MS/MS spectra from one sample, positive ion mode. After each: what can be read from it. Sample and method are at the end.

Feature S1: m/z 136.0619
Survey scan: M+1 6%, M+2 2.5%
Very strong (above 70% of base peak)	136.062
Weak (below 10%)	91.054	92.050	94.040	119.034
The ion is C5H6N5+. tR 2.6 min. Collision energy 32.

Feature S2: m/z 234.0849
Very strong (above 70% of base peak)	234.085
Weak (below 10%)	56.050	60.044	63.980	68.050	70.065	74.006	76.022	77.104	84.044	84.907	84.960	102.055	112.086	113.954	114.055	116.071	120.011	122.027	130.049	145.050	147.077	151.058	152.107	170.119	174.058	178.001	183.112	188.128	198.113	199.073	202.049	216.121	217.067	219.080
The ion is C9H13N3NaO3+. This ion alone may not settle the call. The spectrum may be mixed. tR 2.6 min. Collision energy 32.

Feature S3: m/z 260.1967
Very strong (above 70% of base peak)	187.108 [C8H15N2O3+]
Strong (30-70%)	70.065 [C4H8N+]	72.081 [C4H10N+]	85.029 [C4H5O2+]	88.039 [C3H6NO2+]	127.087 [C6H11N2O+]	152.070
Medium (10-30%)	55.054 [C4H7+]	70.029 [C3H4NO+]	84.044 [C4H6NO+]	99.092 [C5H11N2+]	102.055 [C4H8NO2+]	112.087 [C5H10N3+]	130.050 [C5H8NO3+]	142.085	148.060	170.081	175.118	239.153	242.113
Weak (below 10%)	60.056	82.065 [C5H8N+]	85.040 [C3H5N2O+]	98.024 [C4H4NO2+]	99.044 [C5H7O2+]	110.024 [C5H4NO2+]	115.087 [C5H11N2O+]	140.083 [C6H10N3O+]	157.109	158.094	169.098	188.112	201.076	207.111	245.113	256.174
Likely formula C12H25N3O3 ([M+H]+, ion C12H26N3O3+). Likely class: Carboxylic acids and derivatives. A better scan would help confirm this. The spectrum may be mixed. tR 2.6 min. Collision energy 32.

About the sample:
Source: Homo sapiens
Instrument: Thermo Q Exactive HF-X Orbitrap
Sample metadata: material: seminal plasma; birth outcome: Live birth; clinical group: normal semen quality; seminal quality: NSQ
Project: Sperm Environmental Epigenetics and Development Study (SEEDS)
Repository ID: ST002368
